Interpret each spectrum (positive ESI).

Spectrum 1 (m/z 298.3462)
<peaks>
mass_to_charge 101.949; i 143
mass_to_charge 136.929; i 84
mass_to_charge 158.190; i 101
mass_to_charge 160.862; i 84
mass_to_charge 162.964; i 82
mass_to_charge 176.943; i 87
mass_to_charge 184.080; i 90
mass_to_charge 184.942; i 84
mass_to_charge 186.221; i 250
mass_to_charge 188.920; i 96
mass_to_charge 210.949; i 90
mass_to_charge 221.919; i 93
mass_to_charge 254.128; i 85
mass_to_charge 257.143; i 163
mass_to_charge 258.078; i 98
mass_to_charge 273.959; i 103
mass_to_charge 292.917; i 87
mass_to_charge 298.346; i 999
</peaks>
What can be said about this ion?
The ion is C20H44N+. Observed at 559 s.

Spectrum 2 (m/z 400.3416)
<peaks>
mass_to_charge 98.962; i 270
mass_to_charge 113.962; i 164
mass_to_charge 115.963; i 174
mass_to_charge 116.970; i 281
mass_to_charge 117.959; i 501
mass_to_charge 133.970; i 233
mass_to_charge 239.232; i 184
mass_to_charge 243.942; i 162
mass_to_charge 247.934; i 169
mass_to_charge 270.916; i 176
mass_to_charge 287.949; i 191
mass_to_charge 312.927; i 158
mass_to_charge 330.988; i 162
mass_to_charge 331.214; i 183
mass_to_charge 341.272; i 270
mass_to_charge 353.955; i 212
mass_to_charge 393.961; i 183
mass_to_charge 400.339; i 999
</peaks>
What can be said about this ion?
Tentative composition C23H46NO4+. Much of the strong signal is not assigned to this ion. Observed at 549 s.

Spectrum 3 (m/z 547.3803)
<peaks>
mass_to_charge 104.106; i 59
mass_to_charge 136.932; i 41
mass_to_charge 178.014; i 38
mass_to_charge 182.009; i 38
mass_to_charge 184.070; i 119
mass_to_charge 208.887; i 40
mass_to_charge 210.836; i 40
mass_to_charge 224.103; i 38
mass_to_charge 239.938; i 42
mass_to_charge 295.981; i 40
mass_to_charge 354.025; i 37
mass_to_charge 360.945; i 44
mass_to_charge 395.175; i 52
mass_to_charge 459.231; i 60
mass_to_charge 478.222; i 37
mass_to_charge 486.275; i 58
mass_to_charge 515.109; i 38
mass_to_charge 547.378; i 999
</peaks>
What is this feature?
By mass alone: 104.106 C5H14NO+. No confident formula. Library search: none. Observed at 543 s.

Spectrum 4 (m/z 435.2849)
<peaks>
mass_to_charge 97.102; i 89
mass_to_charge 112.999; i 863; ion CH6O4P+
mass_to_charge 136.997; i 91
mass_to_charge 137.130; i 83
mass_to_charge 158.975; i 79
mass_to_charge 159.027; i 102
mass_to_charge 169.026; i 999; ion C4H10O5P+
mass_to_charge 170.031; i 79
mass_to_charge 181.063; i 78; ion C6H14O4P+
mass_to_charge 186.967; i 80
mass_to_charge 194.881; i 82
mass_to_charge 209.907; i 83
mass_to_charge 278.092; i 90
mass_to_charge 297.338; i 101
mass_to_charge 298.919; i 85
mass_to_charge 332.886; i 82
mass_to_charge 359.834; i 79
mass_to_charge 367.176; i 93
</peaks>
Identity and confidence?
Tentative composition C22H44O6P+. This scan alone may not settle the call. Estimated probability 0.71. Observed at 624 s.
Chance of each structure: CCCCCCCCCCCCCCCCCC(=O)OCC(O)COP(=O)(O)OC as [M+H-H2O]+: 0.13; (4-octadecanoyloxy-3-oxobutyl)phosphonic acid, CCCCCCCCCCCCCCCCCC(=O)OCC(=O)CCP(=O)(O)O as [M+H]+: 0.04; other: 0.83

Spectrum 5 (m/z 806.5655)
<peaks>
mass_to_charge 97.063; i 44
mass_to_charge 107.967; i 44
mass_to_charge 126.052; i 42
mass_to_charge 184.073; i 999; ion C5H15NO4P+
mass_to_charge 185.078; i 110
mass_to_charge 186.116; i 50
mass_to_charge 204.094; i 44
mass_to_charge 277.962; i 44
mass_to_charge 327.818; i 46
mass_to_charge 339.289; i 50; ion C21H39O3+
mass_to_charge 448.305; i 43; ion C26H42NO5+
mass_to_charge 521.325; i 57
mass_to_charge 606.570; i 44
mass_to_charge 625.517; i 134
mass_to_charge 667.567; i 50; ion C44H75O4+
mass_to_charge 750.534; i 47
mass_to_charge 756.245; i 51
mass_to_charge 806.569; i 106; ion C46H81NO8P+ precursor
</peaks>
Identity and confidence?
Likely the lipid PC 38:6 (C46H80NO8P, [M+H]+). Estimated probability 0.74. Observed at 780 s.

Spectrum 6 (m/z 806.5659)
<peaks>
mass_to_charge 70.968; i 56
mass_to_charge 146.982; i 186
mass_to_charge 184.074; i 999
mass_to_charge 184.169; i 69; ion C11H22NO+
mass_to_charge 185.078; i 180
mass_to_charge 290.005; i 65
mass_to_charge 389.302; i 96; ion C25H41O3+
mass_to_charge 419.281; i 62
mass_to_charge 599.483; i 64
mass_to_charge 619.514; i 60
mass_to_charge 619.554; i 64
mass_to_charge 621.479; i 87; ion C34H70O7P+
mass_to_charge 621.489; i 107
mass_to_charge 625.507; i 91
mass_to_charge 745.456; i 151
mass_to_charge 749.501; i 64
mass_to_charge 804.545; i 203
mass_to_charge 806.557; i 83
</peaks>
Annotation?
Likely the lipid PC 38:6 (C46H80NO8P, [M+H]+). Estimated probability 0.74. Observed at 783 s.

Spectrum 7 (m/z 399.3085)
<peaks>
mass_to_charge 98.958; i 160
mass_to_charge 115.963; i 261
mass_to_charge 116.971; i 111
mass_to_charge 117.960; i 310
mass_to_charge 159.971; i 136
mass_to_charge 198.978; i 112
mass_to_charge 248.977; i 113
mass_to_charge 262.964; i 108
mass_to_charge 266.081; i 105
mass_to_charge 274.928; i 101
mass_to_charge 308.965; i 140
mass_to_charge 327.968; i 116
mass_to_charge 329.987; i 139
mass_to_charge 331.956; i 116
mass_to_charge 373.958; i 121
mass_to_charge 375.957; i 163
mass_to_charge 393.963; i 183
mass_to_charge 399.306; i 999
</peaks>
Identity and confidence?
Tentative composition C21H44NaO5+. This ion alone may not settle the call. Much of the strong signal is not assigned to this ion. Observed at 601 s.

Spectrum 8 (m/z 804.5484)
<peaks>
mass_to_charge 146.983; i 60; ion C4H4O4P+
mass_to_charge 153.130; i 60
mass_to_charge 177.112; i 49
mass_to_charge 184.073; i 999; ion C5H15NO4P+
mass_to_charge 185.072; i 84
mass_to_charge 186.124; i 59
mass_to_charge 242.091; i 61
mass_to_charge 267.272; i 60
mass_to_charge 325.103; i 92
mass_to_charge 425.929; i 49
mass_to_charge 426.303; i 61
mass_to_charge 447.301; i 57; ion C27H44O3P+
mass_to_charge 599.499; i 70; ion C39H67O4+
mass_to_charge 621.493; i 112
mass_to_charge 622.469; i 67
mass_to_charge 745.473; i 122; ion C43H70O8P+
mass_to_charge 746.488; i 58
mass_to_charge 804.543; i 76; ion C46H79NO8P+ precursor
</peaks>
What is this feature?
Tentative composition C46H79NO8P+. Estimated probability 0.64. Observed at 787 s.

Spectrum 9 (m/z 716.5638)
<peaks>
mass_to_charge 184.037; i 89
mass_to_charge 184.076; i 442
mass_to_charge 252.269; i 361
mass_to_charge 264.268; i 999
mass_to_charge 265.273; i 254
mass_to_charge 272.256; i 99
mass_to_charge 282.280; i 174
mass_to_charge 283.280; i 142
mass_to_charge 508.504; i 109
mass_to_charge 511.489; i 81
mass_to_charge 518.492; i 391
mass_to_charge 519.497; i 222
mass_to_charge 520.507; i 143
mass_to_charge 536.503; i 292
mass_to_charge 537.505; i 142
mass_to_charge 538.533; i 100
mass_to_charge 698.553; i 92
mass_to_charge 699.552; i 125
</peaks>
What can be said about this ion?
Mass differences fit C6H12O6 to 536.503. Formula candidates: C47H74NO4+ 0.27. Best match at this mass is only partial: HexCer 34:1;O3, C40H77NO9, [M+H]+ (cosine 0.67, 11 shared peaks). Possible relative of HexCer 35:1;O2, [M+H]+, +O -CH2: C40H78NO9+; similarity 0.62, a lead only. Observed at 763 s.

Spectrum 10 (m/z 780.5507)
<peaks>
mass_to_charge 124.999; i 34
mass_to_charge 146.981; i 151; ion C2H5NaO4P+
mass_to_charge 163.147; i 17
mass_to_charge 184.073; i 999
mass_to_charge 185.077; i 25
mass_to_charge 239.238; i 17
mass_to_charge 241.197; i 17
mass_to_charge 361.271; i 36
mass_to_charge 575.501; i 45
mass_to_charge 576.499; i 18
mass_to_charge 597.483; i 146
mass_to_charge 598.481; i 33
mass_to_charge 599.496; i 23
mass_to_charge 638.560; i 21
mass_to_charge 721.475; i 76; ion C39H71NaO8P+
mass_to_charge 722.480; i 51
mass_to_charge 723.488; i 36
mass_to_charge 780.544; i 130; ion C42H80NNaO8P+ precursor
</peaks>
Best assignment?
Tentative composition C42H80NNaO8P+. Estimated probability 0.62. Observed at 806 s.

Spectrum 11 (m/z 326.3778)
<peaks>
mass_to_charge 184.208; i 45
mass_to_charge 185.209; i 11
mass_to_charge 186.222; i 196; ion C12H28N+
mass_to_charge 187.222; i 24
mass_to_charge 199.028; i 5
mass_to_charge 244.916; i 7
mass_to_charge 310.245; i 5
mass_to_charge 310.340; i 5
mass_to_charge 326.377; i 999; ion C22H48N+ precursor
</peaks>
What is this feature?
Tentatively Didecyl-dimethylammonium, CCCCCCCCCC[N+](C)(C)CCCCCCCCCC or a related isomer (C22H48N, [M]+). This scan alone may not settle the call. Estimated probability 0.54. Observed at 608 s.
Chance of each structure for C22H48N [M]+: Didecyl-dimethylammonium, CCCCCCCCCC[N+](C)(C)CCCCCCCCCC: 0.54; other: 0.46

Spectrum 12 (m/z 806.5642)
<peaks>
mass_to_charge 107.084; i 68
mass_to_charge 110.105; i 73
mass_to_charge 114.839; i 76
mass_to_charge 146.981; i 533
mass_to_charge 177.216; i 80
mass_to_charge 184.073; i 999; ion C5H15NO4P+
mass_to_charge 185.076; i 117
mass_to_charge 340.308; i 75
mass_to_charge 601.522; i 108
mass_to_charge 603.537; i 97
mass_to_charge 619.540; i 96
mass_to_charge 623.505; i 181; ion C41H67O4+
mass_to_charge 624.495; i 133
mass_to_charge 625.513; i 97
mass_to_charge 747.497; i 146; ion C43H72O8P+
mass_to_charge 748.486; i 109; ion C42H71NO8P+
mass_to_charge 749.500; i 88
mass_to_charge 806.563; i 423; ion C46H81NO8P+ precursor
</peaks>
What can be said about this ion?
Likely the lipid PC 38:6 (C46H80NO8P, [M+H]+). Estimated probability 0.74. Observed at 813 s.

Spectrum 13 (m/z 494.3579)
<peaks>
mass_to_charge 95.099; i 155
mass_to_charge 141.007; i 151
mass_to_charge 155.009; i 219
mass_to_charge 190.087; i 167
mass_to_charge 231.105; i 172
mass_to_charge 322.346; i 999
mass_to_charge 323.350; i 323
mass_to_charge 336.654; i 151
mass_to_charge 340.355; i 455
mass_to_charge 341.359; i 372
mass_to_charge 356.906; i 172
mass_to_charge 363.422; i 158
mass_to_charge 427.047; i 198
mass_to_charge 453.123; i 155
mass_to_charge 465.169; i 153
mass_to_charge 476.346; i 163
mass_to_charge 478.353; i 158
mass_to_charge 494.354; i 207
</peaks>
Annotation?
The ion is C25H53NO6P+. This scan alone may not settle the call. Much of the strong signal is not assigned to this ion. Observed at 620 s.

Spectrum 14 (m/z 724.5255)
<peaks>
mass_to_charge 107.087; i 126
mass_to_charge 117.067; i 131
mass_to_charge 119.087; i 181
mass_to_charge 129.056; i 103
mass_to_charge 131.085; i 164; ion C10H11+
mass_to_charge 133.098; i 112
mass_to_charge 147.116; i 114; ion C11H15+
mass_to_charge 203.180; i 217; ion C15H23+
mass_to_charge 204.184; i 136
mass_to_charge 266.286; i 120
mass_to_charge 279.267; i 258; ion C19H35O+
mass_to_charge 361.273; i 999; ion C23H37O3+
mass_to_charge 362.277; i 382
mass_to_charge 363.278; i 131
mass_to_charge 364.259; i 435; ion C18H39NO4P+
mass_to_charge 583.513; i 194
mass_to_charge 584.496; i 111
mass_to_charge 585.517; i 277
</peaks>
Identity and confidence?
Likely formula C41H74NO7P ([M+H]+, ion C41H75NO7P+). Estimated probability 0.99. Observed at 799 s.

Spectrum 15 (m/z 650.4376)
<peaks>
mass_to_charge 184.072; i 999; ion C5H15NO4P+
mass_to_charge 185.076; i 90
mass_to_charge 186.079; i 87
mass_to_charge 214.916; i 54
mass_to_charge 232.927; i 68
mass_to_charge 348.151; i 59
mass_to_charge 449.039; i 54
mass_to_charge 527.400; i 74
mass_to_charge 536.396; i 53; ion C31H54NO6+
mass_to_charge 547.976; i 58
mass_to_charge 553.228; i 61
mass_to_charge 555.141; i 66
mass_to_charge 603.947; i 58
mass_to_charge 622.018; i 107
mass_to_charge 628.191; i 57
mass_to_charge 647.345; i 119
mass_to_charge 648.352; i 157
mass_to_charge 650.434; i 99; ion C33H65NO9P+ precursor
</peaks>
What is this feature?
Likely formula C33H64NO9P ([M+H]+, ion C33H65NO9P+). Estimated probability 0.80. Observed at 594 s.

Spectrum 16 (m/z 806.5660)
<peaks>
mass_to_charge 104.106; i 46; ion C5H14NO+
mass_to_charge 135.121; i 56
mass_to_charge 146.982; i 200; ion C4H4O4P+
mass_to_charge 184.073; i 999; ion C5H15NO4P+
mass_to_charge 216.943; i 45
mass_to_charge 281.317; i 72; ion C20H41+
mass_to_charge 282.286; i 42
mass_to_charge 294.018; i 43
mass_to_charge 466.337; i 54
mass_to_charge 579.894; i 54
mass_to_charge 590.069; i 43
mass_to_charge 605.556; i 62
mass_to_charge 622.462; i 52
mass_to_charge 623.507; i 59; ion C41H67O4+
mass_to_charge 667.596; i 54
mass_to_charge 745.480; i 75
mass_to_charge 804.552; i 63
mass_to_charge 806.560; i 136; ion C46H81NO8P+ precursor
</peaks>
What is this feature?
Likely formula C46H80NO8P ([M+H]+, ion C46H81NO8P+). Estimated probability 0.89. Observed at 790 s.

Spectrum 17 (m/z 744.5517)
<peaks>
mass_to_charge 91.055; i 66; ion C7H7+
mass_to_charge 97.100; i 71; ion C7H13+
mass_to_charge 124.994; i 71
mass_to_charge 177.017; i 68; ion C9H5O4+
mass_to_charge 184.073; i 999; ion C5H15NO4P+
mass_to_charge 185.081; i 117; ion C9H13O4+
mass_to_charge 186.075; i 115
mass_to_charge 265.253; i 114; ion C18H33O+
mass_to_charge 279.268; i 121; ion C19H35O+
mass_to_charge 338.274; i 67
mass_to_charge 361.277; i 69
mass_to_charge 364.270; i 73
mass_to_charge 601.508; i 177
mass_to_charge 603.529; i 275; ion C39H71O4+
mass_to_charge 604.529; i 193; ion C38H70NO4+
mass_to_charge 605.542; i 264
mass_to_charge 606.566; i 94
mass_to_charge 705.461; i 77
</peaks>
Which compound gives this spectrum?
Tentative composition C41H79NO8P+. Class: Glycerophospholipids. Estimated probability 0.87. Observed at 810 s.

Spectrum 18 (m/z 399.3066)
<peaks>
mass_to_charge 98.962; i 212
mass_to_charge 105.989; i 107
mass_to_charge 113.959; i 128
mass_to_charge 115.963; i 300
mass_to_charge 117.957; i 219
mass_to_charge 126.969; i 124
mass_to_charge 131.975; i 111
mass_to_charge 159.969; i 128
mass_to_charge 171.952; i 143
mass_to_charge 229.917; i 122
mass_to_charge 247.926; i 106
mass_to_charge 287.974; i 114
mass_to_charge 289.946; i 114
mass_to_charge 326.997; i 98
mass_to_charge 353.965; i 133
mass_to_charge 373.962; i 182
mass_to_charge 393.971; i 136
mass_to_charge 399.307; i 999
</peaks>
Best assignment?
Tentative composition C21H44NaO5+. This ion alone may not settle the call. Much of the strong signal is not assigned to this ion. Observed at 602 s.

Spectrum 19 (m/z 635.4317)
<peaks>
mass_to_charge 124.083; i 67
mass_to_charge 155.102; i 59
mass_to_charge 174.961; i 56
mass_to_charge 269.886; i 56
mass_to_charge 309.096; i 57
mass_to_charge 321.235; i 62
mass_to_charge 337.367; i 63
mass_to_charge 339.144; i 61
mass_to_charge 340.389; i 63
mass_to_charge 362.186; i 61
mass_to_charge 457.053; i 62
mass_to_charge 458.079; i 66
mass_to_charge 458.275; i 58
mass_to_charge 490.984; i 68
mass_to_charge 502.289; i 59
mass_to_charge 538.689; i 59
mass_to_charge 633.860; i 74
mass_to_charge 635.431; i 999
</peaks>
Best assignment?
Tentative composition C31H64NaO11+. This ion alone may not settle the call. Observed at 543 s.

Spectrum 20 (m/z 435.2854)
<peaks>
mass_to_charge 69.896; i 90
mass_to_charge 97.102; i 89
mass_to_charge 113.000; i 753; ion CH6O4P+
mass_to_charge 116.993; i 92
mass_to_charge 169.026; i 999; ion C4H10O5P+
mass_to_charge 170.026; i 113
mass_to_charge 195.968; i 105
mass_to_charge 232.948; i 108
mass_to_charge 245.033; i 90
mass_to_charge 247.012; i 95
mass_to_charge 268.873; i 98
mass_to_charge 273.939; i 102
mass_to_charge 330.859; i 96
mass_to_charge 337.692; i 95
mass_to_charge 342.368; i 101
mass_to_charge 370.838; i 98
mass_to_charge 375.105; i 120
mass_to_charge 419.188; i 101
</peaks>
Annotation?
Tentative composition C22H44O6P+. Estimated probability 0.53. Observed at 626 s.
Chance of each structure: CCCCCCCCCCCCCCCCCC(=O)OCC(O)COP(=O)(O)OC as [M+H-H2O]+: 0.07; (4-octadecanoyloxy-3-oxobutyl)phosphonic acid, CCCCCCCCCCCCCCCCCC(=O)OCC(=O)CCP(=O)(O)O as [M+H]+: 0.06; CCC(=O)CCCCCCCCCCCCCCCOC1CP(=O)(O)OCC1O as [M+H]+: 0.04; other: 0.83

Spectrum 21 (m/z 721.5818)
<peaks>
mass_to_charge 97.030; i 104
mass_to_charge 131.048; i 91; ion C9H7O+
mass_to_charge 155.154; i 94; ion C9H19N2+
mass_to_charge 184.074; i 999
mass_to_charge 185.076; i 245
mass_to_charge 222.035; i 89
mass_to_charge 329.239; i 94
mass_to_charge 337.097; i 87
mass_to_charge 383.181; i 104
mass_to_charge 427.150; i 87
mass_to_charge 483.892; i 87
mass_to_charge 511.038; i 92
mass_to_charge 551.350; i 102
mass_to_charge 563.411; i 91
mass_to_charge 620.096; i 112
mass_to_charge 682.490; i 104
mass_to_charge 704.919; i 104
mass_to_charge 719.495; i 101
</peaks>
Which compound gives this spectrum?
Tentatively the lipid PC O-31:1 (C39H78NO7P, [M+NH4]+). Estimated probability 0.56. Observed at 729 s.

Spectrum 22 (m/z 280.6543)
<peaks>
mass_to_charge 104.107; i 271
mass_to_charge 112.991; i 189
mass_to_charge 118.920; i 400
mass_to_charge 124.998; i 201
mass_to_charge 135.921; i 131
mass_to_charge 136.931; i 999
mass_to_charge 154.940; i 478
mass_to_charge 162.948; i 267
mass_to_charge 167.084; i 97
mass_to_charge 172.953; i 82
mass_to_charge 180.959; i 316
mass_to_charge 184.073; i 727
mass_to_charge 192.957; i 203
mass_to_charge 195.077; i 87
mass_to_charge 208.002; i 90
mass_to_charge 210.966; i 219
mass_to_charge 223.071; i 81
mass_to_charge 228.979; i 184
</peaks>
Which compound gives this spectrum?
Likely inorganic or metal-containing ion. Estimated probability 0.80. Observed at 535 s.

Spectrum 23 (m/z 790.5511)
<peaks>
mass_to_charge 121.100; i 44; ion C9H13+
mass_to_charge 164.011; i 71; ion C4H7NO4P+
mass_to_charge 184.072; i 999; ion C5H15NO4P+
mass_to_charge 185.076; i 126
mass_to_charge 337.268; i 38
mass_to_charge 352.284; i 47; ion C21H38NO3+
mass_to_charge 603.536; i 48; ion C39H71O4+
mass_to_charge 604.542; i 67; ion C35H75NO4P+
mass_to_charge 605.545; i 205
mass_to_charge 606.558; i 176; ion C35H77NO4P+
mass_to_charge 649.522; i 76
mass_to_charge 651.530; i 97; ion C36H76O7P+
mass_to_charge 653.551; i 65; ion C36H78O7P+
mass_to_charge 729.465; i 40
mass_to_charge 787.493; i 44
mass_to_charge 787.630; i 48
mass_to_charge 788.604; i 83
mass_to_charge 790.550; i 53; ion C42H81NO10P+ precursor
</peaks>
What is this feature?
Tentatively the lipid PS 36:1 (C42H80NO10P, [M+H]+). Estimated probability 0.56. Observed at 814 s.

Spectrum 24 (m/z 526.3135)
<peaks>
mass_to_charge 98.982; i 141
mass_to_charge 124.998; i 131
mass_to_charge 155.009; i 94; ion C3H8O5P+
mass_to_charge 157.011; i 64
mass_to_charge 173.023; i 98
mass_to_charge 184.073; i 999; ion C5H15NO4P+
mass_to_charge 185.077; i 187
mass_to_charge 214.986; i 73
mass_to_charge 216.984; i 63
mass_to_charge 258.106; i 68
mass_to_charge 267.270; i 65
mass_to_charge 340.285; i 59; ion C20H38NO3+
mass_to_charge 341.305; i 988; ion C21H41O3+
mass_to_charge 342.304; i 191
mass_to_charge 354.297; i 183; ion C21H40NO3+
mass_to_charge 355.299; i 86
mass_to_charge 421.273; i 87; ion C21H42O6P+
mass_to_charge 483.249; i 65
</peaks>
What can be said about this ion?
Likely the lipid LPS 18:0 (C24H48NO9P, [M+H]+). Estimated probability 0.89. Observed at 560 s.

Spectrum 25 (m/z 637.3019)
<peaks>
mass_to_charge 147.119; i 153
mass_to_charge 163.015; i 56; ion C5H8O4P+
mass_to_charge 239.044; i 106
mass_to_charge 296.118; i 52
mass_to_charge 337.023; i 303
mass_to_charge 338.024; i 42
mass_to_charge 339.037; i 45
mass_to_charge 393.085; i 595; ion C15H23O8P2+
mass_to_charge 394.087; i 75
mass_to_charge 449.147; i 59; ion C19H31O8P2+
mass_to_charge 469.117; i 106; ion C21H27O8P2+
mass_to_charge 525.178; i 477; ion C25H35O8P2+
mass_to_charge 526.182; i 127
mass_to_charge 527.183; i 50
mass_to_charge 581.241; i 999; ion C29H43O8P2+
mass_to_charge 582.246; i 240
mass_to_charge 583.242; i 79
mass_to_charge 637.302; i 245; ion C33H51O8P2+ precursor
</peaks>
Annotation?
Tentative composition C33H51O8P2+. Estimated probability 0.58. Observed at 704 s.
Chance of each structure for C33H50O8P2 [M+H]+: CC(C)(C)c1ccc(OP2(=O)OCC3(CO2)COP(=O)(Oc2ccc(C(C)(C)C)cc2C(C)(C)C)OC3)c(C(C)(C)C)c1: 0.47; other: 0.53

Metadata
Organism: Homo sapiens
Mass spectrometer: maXis
Preparation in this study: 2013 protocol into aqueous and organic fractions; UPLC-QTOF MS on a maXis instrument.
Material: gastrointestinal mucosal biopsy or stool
Method: aqueous extract, maXis
Title: Human dataset
Tags: Human, Gastrointestinal tract
